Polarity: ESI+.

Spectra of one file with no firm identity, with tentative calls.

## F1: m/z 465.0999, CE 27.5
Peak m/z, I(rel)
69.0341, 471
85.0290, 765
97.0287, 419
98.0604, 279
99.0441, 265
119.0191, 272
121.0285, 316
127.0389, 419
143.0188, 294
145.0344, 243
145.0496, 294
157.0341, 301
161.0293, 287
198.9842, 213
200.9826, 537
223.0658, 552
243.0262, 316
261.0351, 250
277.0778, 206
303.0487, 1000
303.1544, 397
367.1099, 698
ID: Losses from the precursor: C6H10O5 to 303.0487. Small ions: 145.0496 C6H9O4+, 127.0389 C6H7O3+, 99.0441 C5H7O2+, 98.0604 C5H8NO+, 97.0287 C5H5O2+, 85.0290 C4H5O2+, 69.0341 C4H5O+.

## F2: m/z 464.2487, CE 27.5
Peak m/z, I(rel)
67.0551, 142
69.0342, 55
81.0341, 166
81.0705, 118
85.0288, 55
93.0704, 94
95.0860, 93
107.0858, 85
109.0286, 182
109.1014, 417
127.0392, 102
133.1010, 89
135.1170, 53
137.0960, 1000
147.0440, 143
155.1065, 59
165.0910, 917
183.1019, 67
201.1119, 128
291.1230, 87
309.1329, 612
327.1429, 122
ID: Best ion formula, uncertain: C21H38NO10+. This spectrum alone may not be enough to confirm it. (p = 0.65).
Peak formulas, by exact mass: 67.0551 = C5H7+ | 69.0342 = C4H5O+ | 81.0341 = C5H5O+ | 81.0705 = C6H9+ | 85.0288 = C4H5O2+ | 93.0704 = C7H9+ | 95.0860 = C7H11+ | 107.0858 = C8H11+ | 109.0286 = C6H5O2+ | 109.1014 = C8H13+ | 127.0392 = C6H7O3+ | 133.1010 = C10H13+ | 135.1170 = C10H15+ | 137.0960 = C9H13O+ | 147.0440 = C9H7O2+ | 155.1065 = C9H15O2+ | 165.0910 = C10H13O2+ | 183.1019 = C10H15O3+ | 201.1119 = C10H17O4+

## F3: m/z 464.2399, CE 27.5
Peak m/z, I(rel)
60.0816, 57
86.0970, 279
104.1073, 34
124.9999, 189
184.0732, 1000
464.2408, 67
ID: Ranked ion formulas (unconfirmed): C21H39NO8P+ (83% of fragment height); C26H35NNaO5+ (83% of fragment height). The first would be C21H38NO8P as [M+H]+. If C21H39NO8P+: peaks explained: 184.0732 C5H15NO4P+, 124.9999 C2H6O4P+, 86.0970 C5H12N+, 60.0816 C3H10N+.

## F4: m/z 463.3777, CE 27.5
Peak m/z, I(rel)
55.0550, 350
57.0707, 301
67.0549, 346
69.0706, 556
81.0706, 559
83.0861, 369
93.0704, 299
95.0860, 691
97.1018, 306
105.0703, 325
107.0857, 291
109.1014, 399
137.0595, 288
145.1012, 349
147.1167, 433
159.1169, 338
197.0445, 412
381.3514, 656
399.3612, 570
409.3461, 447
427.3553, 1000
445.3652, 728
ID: C29H51O4+; most likely C29H50O4 as [M+H]+. No structure assigned. (p = 0.94).
Possible structures for C29H50O4 [M+H]+ (probability): CCC(CCC(C)C1CCC2C3COC(=O)C4CC(O)C(O)CC4(C)C3CCC12C)C(C)C: 0.06 | CC(C)C(C)C(C)CC(C)(O)C1=CCC2C3CC(O)C4(O)CC(O)CCC4(C)C3CCC12C: 0.04 | none of these: 0.90
Peak formulas, by exact mass: 55.0550 = C4H7+ | 57.0707 = C4H9+ | 67.0549 = C5H7+ | 69.0706 = C5H9+ | 81.0706 = C6H9+ | 83.0861 = C6H11+ | 93.0704 = C7H9+ | 95.0860 = C7H11+ | 97.1018 = C7H13+ | 105.0703 = C8H9+ | 107.0857 = C8H11+ | 109.1014 = C8H13+ | 137.0595 = C8H9O2+ | 145.1012 = C11H13+ | 147.1167 = C11H15+ | 159.1169 = C12H15+ | 381.3514 = C28H45+ | 399.3612 = C28H47O+ | 409.3461 = C29H45O+

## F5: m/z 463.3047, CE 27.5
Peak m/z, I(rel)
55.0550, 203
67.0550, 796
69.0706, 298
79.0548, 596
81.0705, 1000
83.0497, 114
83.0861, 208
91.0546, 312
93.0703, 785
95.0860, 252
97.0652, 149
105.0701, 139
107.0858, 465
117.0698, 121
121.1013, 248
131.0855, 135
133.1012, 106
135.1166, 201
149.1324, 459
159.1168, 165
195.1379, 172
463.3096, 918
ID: Small ions: 159.1168 C12H15+, 149.1324 C11H17+, 135.1166 C10H15+, 133.1012 C10H13+, 131.0855 C10H11+, 121.1013 C9H13+, 117.0698 C9H9+, 107.0858 C8H11+, 105.0701 C8H9+, 97.0652 C6H9O+, 95.0860 C7H11+, 93.0703 C7H9+, 91.0546 C7H7+, 83.0861 C6H11+, 83.0497 C5H7O+, 81.0705 C6H9+, 79.0548 C6H7+, 69.0706 C5H9+. Commonly read as 91.0546 (benzyl or tropylium), though other structures fit.

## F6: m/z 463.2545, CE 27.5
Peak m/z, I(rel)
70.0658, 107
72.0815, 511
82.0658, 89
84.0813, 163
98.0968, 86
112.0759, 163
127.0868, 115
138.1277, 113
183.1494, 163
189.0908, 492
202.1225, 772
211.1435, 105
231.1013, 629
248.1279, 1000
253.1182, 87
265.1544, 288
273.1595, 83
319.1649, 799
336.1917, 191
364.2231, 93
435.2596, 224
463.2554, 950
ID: Best ion formula, uncertain: C23H35N4O6+. (p = 0.60).
Peak formulas, by exact mass: 70.0658 = C4H8N+ | 72.0815 = C4H10N+ | 82.0658 = C5H8N+ | 84.0813 = C5H10N+ | 98.0968 = C6H12N+ | 112.0759 = C6H10NO+ | 127.0868 = C6H11N2O+ | 138.1277 = C9H16N+ | 183.1494 = C10H19N2O+ | 189.0908 = C12H13O2+ | 202.1225 = C13H16NO+ | 211.1435 = C11H19N2O2+ | 231.1013 = C14H15O3+ | 248.1279 = C14H18NO3+ | 253.1182 = C12H17N2O4+ | 265.1544 = C14H21N2O3+ | 273.1595 = C16H21N2O2+ | 319.1649 = C17H23N2O4+ | 336.1917 = C17H26N3O4+ | 364.2231 = C19H30N3O4+ | 435.2596 = C22H35N4O5+ | 463.2554 = C23H35N4O6+ precursor

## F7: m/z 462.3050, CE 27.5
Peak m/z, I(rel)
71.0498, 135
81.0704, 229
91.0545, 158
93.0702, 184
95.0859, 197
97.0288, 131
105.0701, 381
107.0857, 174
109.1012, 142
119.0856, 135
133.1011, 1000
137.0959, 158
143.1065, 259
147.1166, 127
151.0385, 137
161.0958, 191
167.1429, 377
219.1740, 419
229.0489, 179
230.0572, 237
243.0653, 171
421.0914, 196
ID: Best ion formula, uncertain: C23H44NO8+. This spectrum alone may not be enough to confirm it. (p = 0.54).
Peak formulas, by exact mass: 71.0498 = C4H7O+ | 81.0704 = C6H9+ | 91.0545 = C7H7+ | 93.0702 = C7H9+ | 95.0859 = C7H11+ | 97.0288 = C5H5O2+ | 105.0701 = C8H9+ | 107.0857 = C8H11+ | 109.1012 = C8H13+ | 119.0856 = C9H11+ | 133.1011 = C10H13+ | 137.0959 = C9H13O+ | 143.1065 = C8H15O2+ | 147.1166 = C11H15+ | 151.0385 = C8H7O3+ | 161.0958 = C11H13O+ | 167.1429 = C11H19O+ | 219.1740 = C15H23O+

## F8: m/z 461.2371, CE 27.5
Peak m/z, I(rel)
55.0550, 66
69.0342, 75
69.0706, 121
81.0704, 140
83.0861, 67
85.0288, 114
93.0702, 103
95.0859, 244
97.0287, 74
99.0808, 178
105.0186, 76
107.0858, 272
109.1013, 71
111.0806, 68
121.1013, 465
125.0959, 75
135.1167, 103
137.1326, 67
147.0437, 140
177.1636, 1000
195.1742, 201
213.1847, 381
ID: C22H37O10+; most likely C22H36O10 as [M+H]+. No structure assigned. (p = 0.74).
Peak formulas, by exact mass: 55.0550 = C4H7+ | 69.0342 = C4H5O+ | 69.0706 = C5H9+ | 81.0704 = C6H9+ | 83.0861 = C6H11+ | 85.0288 = C4H5O2+ | 93.0702 = C7H9+ | 95.0859 = C7H11+ | 97.0287 = C5H5O2+ | 99.0808 = C6H11O+ | 105.0186 = C3H5O4+ | 107.0858 = C8H11+ | 109.1013 = C8H13+ | 111.0806 = C7H11O+ | 121.1013 = C9H13+ | 125.0959 = C8H13O+ | 135.1167 = C10H15+ | 137.1326 = C10H17+ | 147.0437 = C9H7O2+ | 177.1636 = C13H21+ | 195.1742 = C13H23O+ | 213.1847 = C13H25O2+

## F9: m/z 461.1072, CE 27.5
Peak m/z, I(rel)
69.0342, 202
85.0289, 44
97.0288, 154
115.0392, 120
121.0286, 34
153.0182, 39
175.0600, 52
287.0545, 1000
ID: [M+H]+ of C22H20O11; a weak lead is CC(=O)OC1C(CO)OC(Oc2c(-c3ccc(O)cc3)oc3cc(O)cc(O)c3c2=O)C1O or something close to it. Class: Flavonoids. (p = 0.52).
Peak formulas, by exact mass: 69.0342 = C4H5O+ | 85.0289 = C4H5O2+ | 97.0288 = C5H5O2+ | 115.0392 = C5H7O3+ | 175.0600 = C7H11O5+ | 287.0545 = C15H11O6+

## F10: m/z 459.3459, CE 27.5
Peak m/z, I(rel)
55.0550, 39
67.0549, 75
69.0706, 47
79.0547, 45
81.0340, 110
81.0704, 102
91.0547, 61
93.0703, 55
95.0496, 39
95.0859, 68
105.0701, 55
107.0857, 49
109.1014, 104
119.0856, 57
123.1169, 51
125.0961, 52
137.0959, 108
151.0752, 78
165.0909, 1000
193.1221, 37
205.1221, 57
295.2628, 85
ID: Ranked ion formulas (unconfirmed): C29H47O4+ (88% of fragment height). If C29H47O4+: fragments: 295.2628 C19H35O2+, 205.1221 C13H17O2+, 165.0909 C10H13O2+, 151.0752 C9H11O2+, 137.0959 C9H13O+, 125.0961 C8H13O+, 123.1169 C9H15+, 119.0856 C9H11+, 109.1014 C8H13+, 107.0857 C8H11+, 105.0701 C8H9+, 95.0859 C7H11+, 93.0703 C7H9+, 91.0547 C7H7+, 81.0704 C6H9+, 81.0340 C5H5O+, 79.0547 C6H7+, 69.0706 C5H9+, 67.0549 C5H7+.

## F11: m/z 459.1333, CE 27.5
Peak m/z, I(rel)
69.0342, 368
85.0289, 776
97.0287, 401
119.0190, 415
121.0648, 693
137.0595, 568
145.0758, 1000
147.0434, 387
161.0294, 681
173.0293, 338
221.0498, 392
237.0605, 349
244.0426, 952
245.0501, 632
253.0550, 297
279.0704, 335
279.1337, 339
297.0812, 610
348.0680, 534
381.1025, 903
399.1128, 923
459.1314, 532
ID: Losses from the precursor: C2H4O2 to 399.1128, C6H10O5 to 297.0812, C6H12O6 to 279.0704. Small ions: 145.0758 C9H9N2+, 121.0648 C8H9O+, 97.0287 C5H5O2+, 85.0289 C4H5O2+, 69.0342 C4H5O+. Ranked ion formulas (unconfirmed): C21H23N4O6S+ (96% of fragment height).

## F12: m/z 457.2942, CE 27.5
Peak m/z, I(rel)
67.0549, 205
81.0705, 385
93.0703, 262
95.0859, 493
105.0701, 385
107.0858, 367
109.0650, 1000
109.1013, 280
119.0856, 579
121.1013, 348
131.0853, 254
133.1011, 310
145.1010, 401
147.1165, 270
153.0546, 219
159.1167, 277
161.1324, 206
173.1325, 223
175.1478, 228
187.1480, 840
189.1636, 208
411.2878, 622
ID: Best ion formula, uncertain: C28H41O5+. (p = 0.70).
Peak formulas, by exact mass: 67.0549 = C5H7+ | 81.0705 = C6H9+ | 93.0703 = C7H9+ | 95.0859 = C7H11+ | 105.0701 = C8H9+ | 107.0858 = C8H11+ | 109.0650 = C7H9O+ | 109.1013 = C8H13+ | 119.0856 = C9H11+ | 121.1013 = C9H13+ | 131.0853 = C10H11+ | 133.1011 = C10H13+ | 145.1010 = C11H13+ | 147.1165 = C11H15+ | 153.0546 = C8H9O3+ | 159.1167 = C12H15+ | 161.1324 = C12H17+ | 173.1325 = C13H17+ | 175.1478 = C13H19+ | 187.1480 = C14H19+ | 189.1636 = C14H21+

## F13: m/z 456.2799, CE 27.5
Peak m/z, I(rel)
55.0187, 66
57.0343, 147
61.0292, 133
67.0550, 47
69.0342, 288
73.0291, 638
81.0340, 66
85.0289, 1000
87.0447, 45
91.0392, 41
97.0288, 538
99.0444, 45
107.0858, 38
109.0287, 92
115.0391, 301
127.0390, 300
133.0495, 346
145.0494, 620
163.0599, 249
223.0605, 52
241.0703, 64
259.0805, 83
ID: [M+NH4]+ of C20H38O10; a weak lead is CCCCCCCCOC1OC(COC2OC(C)C(O)C(O)C2O)C(O)C(O)C1O or something close to it. Class: Fatty Acyls. (p = 0.52).
Peak formulas, by exact mass: 55.0187 = C3H3O+ | 57.0343 = C3H5O+ | 61.0292 = C2H5O2+ | 67.0550 = C5H7+ | 69.0342 = C4H5O+ | 73.0291 = C3H5O2+ | 81.0340 = C5H5O+ | 85.0289 = C4H5O2+ | 87.0447 = C4H7O2+ | 91.0392 = C3H7O3+ | 97.0288 = C5H5O2+ | 99.0444 = C5H7O2+ | 109.0287 = C6H5O2+ | 115.0391 = C5H7O3+ | 127.0390 = C6H7O3+ | 133.0495 = C5H9O4+ | 145.0494 = C6H9O4+ | 163.0599 = C6H11O5+ | 223.0605 = C11H11O5+ | 241.0703 = C11H13O6+

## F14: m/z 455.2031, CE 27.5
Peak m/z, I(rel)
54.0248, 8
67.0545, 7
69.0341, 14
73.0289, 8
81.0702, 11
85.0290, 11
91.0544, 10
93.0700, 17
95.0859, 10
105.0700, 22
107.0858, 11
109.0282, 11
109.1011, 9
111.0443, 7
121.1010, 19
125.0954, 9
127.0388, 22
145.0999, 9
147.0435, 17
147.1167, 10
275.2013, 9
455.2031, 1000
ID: Best ion formula, uncertain: C24H32NaO7+. (p = 0.60).
Peak formulas, by exact mass: 67.0545 = C5H7+ | 69.0341 = C4H5O+ | 73.0289 = C3H5O2+ | 81.0702 = C6H9+ | 85.0290 = C4H5O2+ | 91.0544 = C7H7+ | 93.0700 = C7H9+ | 95.0859 = C7H11+ | 105.0700 = C8H9+ | 107.0858 = C8H11+ | 109.0282 = C6H5O2+ | 109.1011 = C8H13+ | 111.0443 = C6H7O2+ | 121.1010 = C9H13+ | 125.0954 = C8H13O+ | 127.0388 = C6H7O3+ | 147.0435 = C9H7O2+ | 147.1167 = C11H15+ | 275.2013 = C18H27O2+ | 455.2031 = C24H32NaO7+ precursor

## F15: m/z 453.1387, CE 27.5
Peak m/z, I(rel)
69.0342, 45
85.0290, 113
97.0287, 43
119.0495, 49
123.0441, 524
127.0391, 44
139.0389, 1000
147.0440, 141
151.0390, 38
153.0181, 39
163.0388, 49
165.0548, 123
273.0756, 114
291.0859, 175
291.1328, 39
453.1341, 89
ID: [M+H]+ of C21H24O11; a weak lead is Catechin 7-O-glucopyranoside, OCC1OC(Oc2cc(O)c3c(c2)OC(c2ccc(O)c(O)c2)C(O)C3)C(O)C(O)C1O or something close to it. Class: Flavonoids. (p = 0.52).
Possible structures for C21H24O11 [M+H]+ (probability): Catechin 7-O-glucopyranoside, OCC1OC(Oc2cc(O)c3c(c2)OC(c2ccc(O)c(O)c2)C(O)C3)C(O)C(O)C1O: 0.09 | Catechin-5-O-glucoside, OCC1OC(Oc2cc(O)cc3c2CC(O)C(c2ccc(O)c(O)c2)O3)C(O)C(O)C1O: 0.05 | none of these: 0.86
Peak formulas, by exact mass: 69.0342 = C4H5O+ | 85.0290 = C4H5O2+ | 97.0287 = C5H5O2+ | 119.0495 = C8H7O+ | 123.0441 = C7H7O2+ | 127.0391 = C6H7O3+ | 139.0389 = C7H7O3+ | 147.0440 = C9H7O2+ | 163.0388 = C9H7O3+ | 165.0548 = C9H9O3+ | 273.0756 = C15H13O5+ | 291.0859 = C15H15O6+ | 453.1341 = C21H25O11+ precursor

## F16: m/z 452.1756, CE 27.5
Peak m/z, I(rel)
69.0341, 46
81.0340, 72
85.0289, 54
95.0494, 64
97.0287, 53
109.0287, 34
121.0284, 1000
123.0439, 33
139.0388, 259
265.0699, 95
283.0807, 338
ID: [M+NH4]+ of C18H26O12; a weak lead is O=C(OCC1OC(OCC(O)C(O)C(O)CO)C(O)C(O)C1O)c1ccc(O)cc1 or something close to it. Class: Fatty Acyls. (p = 0.50).
Possible structures for C18H26O12 [M+NH4]+ (probability): O=C(OCC1OC(OCC(O)C(O)C(O)CO)C(O)C(O)C1O)c1ccc(O)cc1: 0.13 | none of these: 0.87
Peak formulas, by exact mass: 69.0341 = C4H5O+ | 81.0340 = C5H5O+ | 85.0289 = C4H5O2+ | 95.0494 = C6H7O+ | 97.0287 = C5H5O2+ | 121.0284 = C7H5O2+ | 139.0388 = C7H7O3+

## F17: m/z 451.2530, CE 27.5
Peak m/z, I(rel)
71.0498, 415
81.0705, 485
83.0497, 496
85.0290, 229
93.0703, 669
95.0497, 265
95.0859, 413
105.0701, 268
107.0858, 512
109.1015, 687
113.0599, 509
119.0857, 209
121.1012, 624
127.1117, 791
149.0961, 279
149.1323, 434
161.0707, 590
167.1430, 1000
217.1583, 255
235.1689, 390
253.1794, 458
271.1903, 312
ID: Best ion formula, uncertain: C21H39O10+. (p = 0.78).
Peak formulas, by exact mass: 71.0498 = C4H7O+ | 81.0705 = C6H9+ | 83.0497 = C5H7O+ | 85.0290 = C4H5O2+ | 93.0703 = C7H9+ | 95.0497 = C6H7O+ | 95.0859 = C7H11+ | 105.0701 = C8H9+ | 107.0858 = C8H11+ | 109.1015 = C8H13+ | 113.0599 = C6H9O2+ | 119.0857 = C9H11+ | 121.1012 = C9H13+ | 127.1117 = C8H15O+ | 149.0961 = C10H13O+ | 149.1323 = C11H17+ | 167.1430 = C11H19O+ | 217.1583 = C15H21O+ | 235.1689 = C15H23O2+ | 253.1794 = C15H25O3+ | 271.1903 = C15H27O4+

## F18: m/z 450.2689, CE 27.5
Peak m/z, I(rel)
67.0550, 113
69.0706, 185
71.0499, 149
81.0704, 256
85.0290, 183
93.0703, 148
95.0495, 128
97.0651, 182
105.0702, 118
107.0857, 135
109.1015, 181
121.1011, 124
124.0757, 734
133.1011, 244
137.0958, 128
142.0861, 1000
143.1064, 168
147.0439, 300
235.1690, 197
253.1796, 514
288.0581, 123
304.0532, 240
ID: Ranked ion formulas (unconfirmed): C21H40NO9+ (83% of fragment height). If C21H40NO9+: fragment formulas: 253.1796 C15H25O3+, 235.1690 C15H23O2+, 147.0439 C9H7O2+, 143.1064 C8H15O2+, 137.0958 C9H13O+, 133.1011 C10H13+, 121.1011 C9H13+, 109.1015 C8H13+, 107.0857 C8H11+, 105.0702 C8H9+, 97.0651 C6H9O+, 95.0495 C6H7O+, 93.0703 C7H9+, 85.0290 C4H5O2+, 81.0704 C6H9+, 71.0499 C4H7O+, 69.0706 C5H9+, 67.0550 C5H7+.

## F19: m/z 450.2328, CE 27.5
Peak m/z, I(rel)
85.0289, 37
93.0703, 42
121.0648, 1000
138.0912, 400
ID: Ranked ion formulas (unconfirmed): C20H36NO10+ (84% of fragment height). The first would be C20H32O10 as [M+NH4]+. If C20H36NO10+: fragments: 121.0648 C8H9O+, 93.0703 C7H9+.

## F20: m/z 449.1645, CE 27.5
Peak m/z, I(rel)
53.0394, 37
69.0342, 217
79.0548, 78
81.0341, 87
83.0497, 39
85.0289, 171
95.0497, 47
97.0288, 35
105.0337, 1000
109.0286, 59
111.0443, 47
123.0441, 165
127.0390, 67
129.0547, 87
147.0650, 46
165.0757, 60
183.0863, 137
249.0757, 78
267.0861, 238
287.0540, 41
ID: [M+H]+ of C19H28O12; a weak lead is O=C(OCC1OC(OCC(O)C(O)C(O)C(O)CO)C(O)C(O)C1O)c1ccccc1 or something close to it. Class: Fatty Acyls. (p = 0.52).
Possible structures for C19H28O12 [M+H]+ (probability): O=C(OCC1OC(OCC(O)C(O)C(O)C(O)CO)C(O)C(O)C1O)c1ccccc1: 0.38 | O=C(OCC1OC(OC(C(O)CO)C(O)C(O)CO)C(O)C(O)C1O)c1ccccc1 (in silico): 0.03 | none of these: 0.59
Peak formulas, by exact mass: 69.0342 = C4H5O+ | 79.0548 = C6H7+ | 81.0341 = C5H5O+ | 85.0289 = C4H5O2+ | 95.0497 = C6H7O+ | 105.0337 = C7H5O+ | 109.0286 = C6H5O2+ | 111.0443 = C6H7O2+ | 123.0441 = C7H7O2+ | 127.0390 = C6H7O3+ | 129.0547 = C6H9O3+ | 147.0650 = C6H11O4+ | 165.0757 = C6H13O5+ | 183.0863 = C6H15O6+ | 267.0861 = C13H15O6+

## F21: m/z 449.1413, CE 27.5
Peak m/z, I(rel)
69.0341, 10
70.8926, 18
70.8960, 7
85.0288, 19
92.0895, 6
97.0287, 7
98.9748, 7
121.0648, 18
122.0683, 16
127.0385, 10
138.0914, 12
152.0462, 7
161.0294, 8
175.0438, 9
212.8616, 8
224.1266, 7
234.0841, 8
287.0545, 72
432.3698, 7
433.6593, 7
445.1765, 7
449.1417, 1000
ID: Small ions: 138.0914 C8H12NO+, 121.0648 C8H9O+, 97.0287 C5H5O2+, 85.0288 C4H5O2+, 69.0341 C4H5O+.

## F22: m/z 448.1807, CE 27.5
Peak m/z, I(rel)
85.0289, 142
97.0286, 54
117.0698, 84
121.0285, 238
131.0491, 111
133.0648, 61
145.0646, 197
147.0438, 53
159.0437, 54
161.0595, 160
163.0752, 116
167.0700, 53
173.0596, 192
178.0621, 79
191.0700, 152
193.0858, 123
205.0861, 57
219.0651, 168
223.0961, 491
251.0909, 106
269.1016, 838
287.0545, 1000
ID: C19H30NO11+; most likely C19H26O11 as [M+NH4]+. No structure assigned. (p = 0.97).
Peak formulas, by exact mass: 85.0289 = C4H5O2+ | 97.0286 = C5H5O2+ | 117.0698 = C9H9+ | 121.0285 = C7H5O2+ | 131.0491 = C9H7O+ | 133.0648 = C9H9O+ | 145.0646 = C10H9O+ | 147.0438 = C9H7O2+ | 159.0437 = C10H7O2+ | 161.0595 = C10H9O2+ | 163.0752 = C10H11O2+ | 167.0700 = C9H11O3+ | 173.0596 = C11H9O2+ | 191.0700 = C11H11O3+ | 193.0858 = C11H13O3+ | 205.0861 = C12H13O3+ | 219.0651 = C12H11O4+ | 223.0961 = C12H15O4+ | 251.0909 = C13H15O5+ | 269.1016 = C13H17O6+
